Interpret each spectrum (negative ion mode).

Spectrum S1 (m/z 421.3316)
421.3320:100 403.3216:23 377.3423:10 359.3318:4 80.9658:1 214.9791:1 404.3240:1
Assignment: Tentatively the lipid FA 26:3;O2 (C26H46O4, [M-H]-). Estimated probability 0.52.
Annotated peaks: 359.3318 = C25H43O- (loss of CH2O3); 377.3423 = C25H45O2- (loss of CO2); 403.3216 = C26H43O3- (loss of H2O); 421.3320 = precursor

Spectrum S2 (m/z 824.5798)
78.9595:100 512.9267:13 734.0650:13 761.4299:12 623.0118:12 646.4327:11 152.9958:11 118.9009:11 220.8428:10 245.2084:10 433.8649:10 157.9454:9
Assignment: Ion formula probably C46H83NO9P-. Estimated probability 0.61.
Annotated peaks: 78.9595 = O3P-; 152.9958 = C3H6O5P-

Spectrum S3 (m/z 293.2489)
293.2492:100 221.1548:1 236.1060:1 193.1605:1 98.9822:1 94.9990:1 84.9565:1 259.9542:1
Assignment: Ion formula probably C19H33O2-.

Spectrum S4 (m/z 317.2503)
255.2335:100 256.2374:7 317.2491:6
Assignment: Ranked ion formulas (unconfirmed): C18H37O2S- 0.36.

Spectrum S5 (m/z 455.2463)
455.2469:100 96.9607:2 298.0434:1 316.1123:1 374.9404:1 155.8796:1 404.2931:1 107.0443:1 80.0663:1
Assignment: Tentatively SLCA - Sulfolithocholic acid, CC(CCC(=O)O)C1CCC2C3CCC4CC(OS(=O)(=O)O)CCC4(C)C3CCC12C (C24H40O6S, [M-H]-).

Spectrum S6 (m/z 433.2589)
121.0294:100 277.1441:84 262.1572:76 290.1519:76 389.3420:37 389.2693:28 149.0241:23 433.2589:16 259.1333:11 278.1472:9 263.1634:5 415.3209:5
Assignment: Tentatively 2,5-bis(2-ethylhexoxycarbonyl)benzoic acid, CCCCC(CC)COC(=O)c1ccc(C(=O)OCC(CC)CCCC)c(C(=O)O)c1 or a related isomer (C25H38O6, [M-H]-). Class: Benzene and substituted derivatives. Estimated probability 0.50.
Annotated peaks: 121.0294 = C7H5O2-; 149.0241 = C8H5O3-; 259.1333 = C16H19O3- (loss of C9H18O3); 262.1572 = C16H22O3-•; 277.1441 = C16H21O4- (loss of C9H16O2); 290.1519 = C17H22O4-•; 389.2693 = C24H37O4- (loss of CO2); 433.2589 = precursor
Candidates for C25H38O6 [M-H]-, with the chance of each: 2,5-bis(2-ethylhexoxycarbonyl)benzoic acid, CCCCC(CC)COC(=O)c1ccc(C(=O)OCC(CC)CCCC)c(C(=O)O)c1 0.34; 2,4-Di-(2-ethylhexyl) trimellitate, CCCCC(CC)COC(=O)c1ccc(C(=O)O)c(C(=O)OCC(CC)CCCC)c1 0.17; 3,4-bis(2-ethylhexoxycarbonyl)benzoic acid, CCCCC(CC)COC(=O)c1ccc(C(=O)O)cc1C(=O)OCC(CC)CCCC 0.17; 4-(2-hexyldecoxycarbonyl)benzene-1,3-dicarboxylic acid, CCCCCCCCC(CCCCCC)COC(=O)c1ccc(C(=O)O)cc1C(=O)O 0.06; none of these 0.26

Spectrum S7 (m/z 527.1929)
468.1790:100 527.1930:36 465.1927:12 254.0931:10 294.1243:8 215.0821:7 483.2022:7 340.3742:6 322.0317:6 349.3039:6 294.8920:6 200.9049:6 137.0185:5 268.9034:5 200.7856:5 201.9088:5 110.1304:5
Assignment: Unassigned.

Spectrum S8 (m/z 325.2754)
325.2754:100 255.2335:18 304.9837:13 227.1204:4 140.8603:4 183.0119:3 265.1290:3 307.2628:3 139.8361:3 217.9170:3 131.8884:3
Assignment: Ion formula probably C20H37O3-.
